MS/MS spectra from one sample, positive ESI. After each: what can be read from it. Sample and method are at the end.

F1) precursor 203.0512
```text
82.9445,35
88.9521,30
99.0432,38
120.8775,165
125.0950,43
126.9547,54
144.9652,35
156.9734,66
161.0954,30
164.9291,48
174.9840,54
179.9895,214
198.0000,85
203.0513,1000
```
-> Ion formula probably C6H12NaO6+. A better scan would help confirm this. tR 0.8 min.

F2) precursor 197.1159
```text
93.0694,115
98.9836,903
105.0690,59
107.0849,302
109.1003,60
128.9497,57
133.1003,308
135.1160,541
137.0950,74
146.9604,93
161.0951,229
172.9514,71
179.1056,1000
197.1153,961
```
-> [M+H]+ of C11H16O3; probably Loliolide, CC1(C)CC(O)CC2(C)OC(=O)C=C12 or a near isomer. Class: Benzofurans. (p = 0.78). tR 0.8 min.
Candidates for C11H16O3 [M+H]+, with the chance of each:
  41% Loliolide, CC1(C)CC(O)CC2(C)OC(=O)C=C12
  59% none of these
Peak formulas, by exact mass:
  93.0694: C7H9+
  105.0690: C8H9+ loss of C3H8O3
  107.0849: C8H11+ loss of C3H6O3
  109.1003: C8H13+ loss of C3H4O3
  133.1003: C10H13+ loss of CH2O2 + H2O
  135.1160: C10H15+ loss of CH2O3
  137.0950: C9H13O+ loss of C2H4O2
  161.0951: C11H13O+ loss of 2 H2O
  179.1056: C11H15O2+ loss of H2O
  197.1153: precursor

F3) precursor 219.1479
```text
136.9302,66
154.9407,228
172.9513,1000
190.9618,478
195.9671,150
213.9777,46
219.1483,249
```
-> Composition C13H19N2O+; not identified further. This ion alone may not settle the call. Much of the strong signal is not assigned to this ion. tR 0.9 min.

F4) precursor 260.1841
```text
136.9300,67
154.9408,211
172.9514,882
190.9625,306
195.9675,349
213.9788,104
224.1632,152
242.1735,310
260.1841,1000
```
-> Ion formula probably C13H26NO4+. This ion alone may not settle the call. Much of the strong signal is not assigned to this ion. tR 1.0 min.

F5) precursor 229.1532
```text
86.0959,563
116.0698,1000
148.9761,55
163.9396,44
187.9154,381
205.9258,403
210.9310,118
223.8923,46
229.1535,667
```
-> Likely formula C11H20N2O3 ([M+H]+, ion C11H21N2O3+). A better scan would help confirm this. (p = 0.93). tR 1.2 min.
Candidates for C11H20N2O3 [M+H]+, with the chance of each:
  17% H-Ile-Pro-OH, CCC(C)C(N)C(=O)N1CCCC1C(=O)O
  13% Leucylproline, CC(C)CC(N)C(=O)N1CCCC1C(=O)O
  70% none of these
Peak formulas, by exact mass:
  86.0959: C5H12N+
  116.0698: C5H10NO2+
  229.1535: precursor

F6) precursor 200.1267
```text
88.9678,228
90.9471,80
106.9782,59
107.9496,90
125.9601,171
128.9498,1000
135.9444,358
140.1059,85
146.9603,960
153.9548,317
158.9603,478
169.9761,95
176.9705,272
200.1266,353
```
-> Likely inorganic or metal-containing ion. (p = 0.80). tR 1.3 min.

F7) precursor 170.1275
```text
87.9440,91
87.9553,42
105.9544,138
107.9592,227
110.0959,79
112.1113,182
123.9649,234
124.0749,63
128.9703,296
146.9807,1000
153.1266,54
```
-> Low-mass fragments fit 153.1266 C10H17O+, 124.0749 C7H10NO+, 112.1113 C7H14N+, 110.0959 C7H12N+. No formula scored well. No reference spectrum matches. tR 1.5 min.

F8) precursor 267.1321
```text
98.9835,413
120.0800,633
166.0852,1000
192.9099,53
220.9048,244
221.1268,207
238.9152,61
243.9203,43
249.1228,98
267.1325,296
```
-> [M+H]+ of C13H18N2O4; probably H-Thr-Phe-OH, CC(O)C(N)C(=O)NC(Cc1ccccc1)C(=O)O or a near isomer. (p = 0.82). tR 1.6 min.
Candidates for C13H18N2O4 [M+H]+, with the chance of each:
  82% H-Thr-Phe-OH, CC(O)C(N)C(=O)NC(Cc1ccccc1)C(=O)O
  18% none of these
Peak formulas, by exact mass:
  120.0800: C8H10N+
  166.0852: C9H12NO2+
  221.1268: C12H17N2O2+ loss of CH2O2
  267.1325: precursor

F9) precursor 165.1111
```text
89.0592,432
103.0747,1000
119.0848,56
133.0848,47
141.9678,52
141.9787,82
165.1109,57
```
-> Likely Triethylene glycol monomethyl ether, COCCOCCOCCO (C7H16O4, [M+H]+). (p = 0.72). tR 1.8 min.
Candidates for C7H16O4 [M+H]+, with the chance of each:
  72% Triethylene glycol monomethyl ether, COCCOCCOCCO
  4% 1-[1-(1-methoxyethoxy)ethoxy]ethanol, COC(C)OC(C)OC(C)O
  24% none of these
Peak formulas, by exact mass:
  89.0592: C4H9O2+ loss of C3H8O2
  103.0747: C5H11O2+ loss of C2H6O2
  133.0848: C6H13O3+ loss of CH4O
  165.1109: precursor

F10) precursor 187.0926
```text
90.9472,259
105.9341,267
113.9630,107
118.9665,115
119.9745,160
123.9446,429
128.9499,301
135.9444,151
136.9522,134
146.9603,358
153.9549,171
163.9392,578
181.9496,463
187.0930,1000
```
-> Composition C7H16NaO4+; not identified further. This ion alone may not settle the call. Much of the strong signal is not assigned to this ion. tR 1.9 min.

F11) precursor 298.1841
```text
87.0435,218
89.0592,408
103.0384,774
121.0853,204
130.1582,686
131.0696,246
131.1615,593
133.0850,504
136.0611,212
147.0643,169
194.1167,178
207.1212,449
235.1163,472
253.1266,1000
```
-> Ion formula probably C12H28NO7+. (p = 0.81). tR 2.1 min.
Peak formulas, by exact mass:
  87.0435: C4H7O2+
  89.0592: C4H9O2+
  103.0384: C4H7O3+
  121.0853: C5H13O3+
  131.0696: C6H11O3+
  133.0850: C6H13O3+
  147.0643: C6H11O4+
  194.1167: C11H16NO2+
  207.1212: C9H19O5+ loss of C3H9NO2
  235.1163: C10H19O6+ loss of C2H9NO
  253.1266: C10H21O7+ loss of C2H7N

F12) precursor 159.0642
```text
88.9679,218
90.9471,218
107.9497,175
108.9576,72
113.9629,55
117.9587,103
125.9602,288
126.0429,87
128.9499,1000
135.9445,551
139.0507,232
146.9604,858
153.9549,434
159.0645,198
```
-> Likely inorganic or metal-containing ion. (p = 0.80). tR 2.2 min.

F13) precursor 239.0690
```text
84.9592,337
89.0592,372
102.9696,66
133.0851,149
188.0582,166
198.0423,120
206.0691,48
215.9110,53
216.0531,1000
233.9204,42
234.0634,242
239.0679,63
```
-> Probably not a sample metabolite as such: calcium adduct ion, CaC9H15N2O3+. (p = 0.63). tR 2.4 min.

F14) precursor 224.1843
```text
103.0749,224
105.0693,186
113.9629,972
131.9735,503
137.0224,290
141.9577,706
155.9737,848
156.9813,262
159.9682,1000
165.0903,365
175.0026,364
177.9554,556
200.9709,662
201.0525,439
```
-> Ion formula probably C10H26NO4+. This spectrum alone may not be enough to confirm it. Much of the strong signal is not assigned to this ion. tR 2.5 min.

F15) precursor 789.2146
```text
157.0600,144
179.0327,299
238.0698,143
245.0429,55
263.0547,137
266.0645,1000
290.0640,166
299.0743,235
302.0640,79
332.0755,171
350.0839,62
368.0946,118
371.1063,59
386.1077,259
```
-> Likely formula C32H40N2O21 ([M+H]+, ion C32H41N2O21+). (p = 0.79). tR 2.5 min.
Candidates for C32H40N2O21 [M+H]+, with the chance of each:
  47% O=C(NC(COC(=O)C(CO)NC(=O)c1cc(C2OC(CO)C(O)C(O)C2O)cc(O)c1O)C(=O)O)c1cc(C2OC(CO)C(O)C(O)C2O)cc(O)c1O
  53% none of these
Peak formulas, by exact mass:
  157.0600: C6H9N2O3+
  179.0327: C9H7O4+
  238.0698: C11H12NO5+
  245.0429: C13H9O5+
  266.0645: C12H12NO6+
  290.0640: C14H12NO6+
  299.0743: C13H15O8+
  302.0640: C15H12NO6+
  350.0839: C16H16NO8+
  368.0946: C16H18NO9+
  371.1063: C15H19N2O9+

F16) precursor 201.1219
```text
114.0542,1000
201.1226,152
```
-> Tentatively dimorpholin-4-ylmethanone, O=C(N1CCOCC1)N1CCOCC1 (C9H16N2O3, [M+H]+). (p = 0.60). tR 2.6 min.
Candidates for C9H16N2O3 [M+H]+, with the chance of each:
  60% dimorpholin-4-ylmethanone, O=C(N1CCOCC1)N1CCOCC1
  40% none of these
Peak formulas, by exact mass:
  114.0542: C5H8NO2+ loss of C4H9NO
  201.1226: precursor

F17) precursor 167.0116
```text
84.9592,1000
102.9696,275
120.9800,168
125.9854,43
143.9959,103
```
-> Likely inorganic or metal-containing ion. (p = 0.80). tR 2.7 min.

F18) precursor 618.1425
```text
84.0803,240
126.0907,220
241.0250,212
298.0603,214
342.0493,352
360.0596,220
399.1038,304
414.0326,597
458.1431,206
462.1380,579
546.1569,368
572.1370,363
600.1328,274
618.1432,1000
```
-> Neutral losses: H2O to 600.1328, CH2O2 to 572.1370. Low-mass fragments fit 126.0907 C7H12NO+, 84.0803 C5H10N+. No formula scored well. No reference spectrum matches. tR 2.8 min.

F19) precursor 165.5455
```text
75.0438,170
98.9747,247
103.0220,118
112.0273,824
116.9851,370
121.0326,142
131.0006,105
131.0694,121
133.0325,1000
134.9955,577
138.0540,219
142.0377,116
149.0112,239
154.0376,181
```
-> No formula scored well. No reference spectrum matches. tR 2.8 min.

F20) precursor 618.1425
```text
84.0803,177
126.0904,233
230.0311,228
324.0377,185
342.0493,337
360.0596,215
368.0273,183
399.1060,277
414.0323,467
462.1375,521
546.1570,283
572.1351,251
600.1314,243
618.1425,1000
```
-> Neutral losses: H2O to 600.1314. Low-mass fragments fit 126.0904 C7H12NO+, 84.0803 C5H10N+. No formula scored well. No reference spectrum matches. tR 3.2 min.

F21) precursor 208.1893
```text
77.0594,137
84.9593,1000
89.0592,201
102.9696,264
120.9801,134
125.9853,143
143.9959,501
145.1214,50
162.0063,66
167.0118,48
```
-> Ion formula probably C10H26NO3+. This spectrum alone may not be enough to confirm it. Much of the strong signal is not assigned to this ion. tR 3.3 min.

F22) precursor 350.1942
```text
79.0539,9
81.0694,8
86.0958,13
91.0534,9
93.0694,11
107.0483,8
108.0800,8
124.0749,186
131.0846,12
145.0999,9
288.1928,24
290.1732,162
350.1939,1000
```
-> Ion formula probably C19H28NO5+. (p = 0.86). tR 3.3 min.
Peak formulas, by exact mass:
  79.0539: C6H7+
  81.0694: C6H9+
  86.0958: C5H12N+
  91.0534: C7H7+
  93.0694: C7H9+
  107.0483: C7H7O+
  108.0800: C7H10N+
  124.0749: C7H10NO+
  131.0846: C10H11+
  145.0999: C11H13+
  290.1732: C17H24NO3+ loss of C2H4O2
  350.1939: precursor

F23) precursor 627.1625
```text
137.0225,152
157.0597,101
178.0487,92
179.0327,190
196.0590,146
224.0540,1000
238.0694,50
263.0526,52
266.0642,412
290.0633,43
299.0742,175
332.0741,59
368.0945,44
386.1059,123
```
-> [M+H]+ of C26H30N2O16; a weak lead is O=C(NC(COC(=O)C(CO)NC(=O)c1cc(C2OC(CO)C(O)C(O)C2O)cc(O)c1O)C(=O)O)c1cccc(O)c1O or something close to it. Class: Peptidomimetics. (p = 0.52). tR 3.4 min.
Candidates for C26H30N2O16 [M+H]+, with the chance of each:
  20% O=C(NC(COC(=O)C(CO)NC(=O)c1cccc(O)c1O)C(=O)O)c1cc(C2OC(CO)C(O)C(O)C2O)cc(O)c1O
  12% O=C(NC(COC(=O)C(CO)NC(=O)c1cc(C2OC(CO)C(O)C(O)C2O)cc(O)c1O)C(=O)O)c1cccc(O)c1O
  68% none of these
Peak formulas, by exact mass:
  137.0225: C7H5O3+
  157.0597: C6H9N2O3+
  178.0487: C9H8NO3+
  179.0327: C9H7O4+
  196.0590: C9H10NO4+
  224.0540: C10H10NO5+
  238.0694: C11H12NO5+
  263.0526: C13H11O6+
  266.0642: C12H12NO6+
  290.0633: C14H12NO6+
  299.0742: C13H15O8+
  332.0741: C16H14NO7+
  368.0945: C16H18NO9+
  386.1059: C16H20NO10+

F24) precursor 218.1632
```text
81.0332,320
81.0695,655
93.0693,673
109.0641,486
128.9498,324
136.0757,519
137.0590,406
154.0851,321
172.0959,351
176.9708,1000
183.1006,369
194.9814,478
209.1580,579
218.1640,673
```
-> Low-mass fragments fit 93.0693 C7H9+, 81.0695 C6H9+. No formula scored well. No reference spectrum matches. tR 3.6 min.

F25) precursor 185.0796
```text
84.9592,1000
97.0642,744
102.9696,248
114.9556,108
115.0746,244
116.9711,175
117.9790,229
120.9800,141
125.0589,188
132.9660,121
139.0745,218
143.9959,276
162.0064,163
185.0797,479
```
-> Composition C9H13O4+; not identified further. Much of the strong signal is not assigned to this ion. tR 3.6 min.

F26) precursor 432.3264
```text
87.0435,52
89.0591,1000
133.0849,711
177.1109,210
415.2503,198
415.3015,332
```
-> Low-mass fragments fit 133.0849 C6H13O3+, 89.0591 C4H9O2+, 87.0435 C4H7O2+. No formula scored well. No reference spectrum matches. tR 3.7 min.

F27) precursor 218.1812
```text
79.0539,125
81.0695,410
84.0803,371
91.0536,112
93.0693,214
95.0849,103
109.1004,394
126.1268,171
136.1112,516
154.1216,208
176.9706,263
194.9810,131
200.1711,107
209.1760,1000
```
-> Neutral losses: H2O to 200.1711. No formula scored well. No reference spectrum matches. tR 3.7 min.

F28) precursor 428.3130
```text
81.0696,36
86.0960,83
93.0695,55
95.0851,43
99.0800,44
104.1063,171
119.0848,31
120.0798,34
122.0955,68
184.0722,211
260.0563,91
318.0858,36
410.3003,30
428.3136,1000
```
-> Low-mass fragments fit 122.0955 C8H12N+, 120.0798 C8H10N+, 119.0848 C9H11+, 104.1063 C5H14NO+, 99.0800 C6H11O+, 95.0851 C7H11+, 93.0695 C7H9+, 86.0960 C5H12N+, 81.0696 C6H9+. No formula scored well. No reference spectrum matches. tR 3.9 min.

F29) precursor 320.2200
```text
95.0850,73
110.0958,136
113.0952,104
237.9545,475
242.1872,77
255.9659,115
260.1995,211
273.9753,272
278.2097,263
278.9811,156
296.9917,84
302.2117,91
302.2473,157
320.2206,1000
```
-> Ion formula probably C19H30NO3+. tR 3.9 min.

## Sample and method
Source given for the study: environmental samples
Acquired on: Q Exactive
Preparation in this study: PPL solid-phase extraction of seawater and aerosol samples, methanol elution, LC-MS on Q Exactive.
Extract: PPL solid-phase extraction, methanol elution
Time: bloom 2A
Title: IIN - MART2018 Sea Spray Aerosol
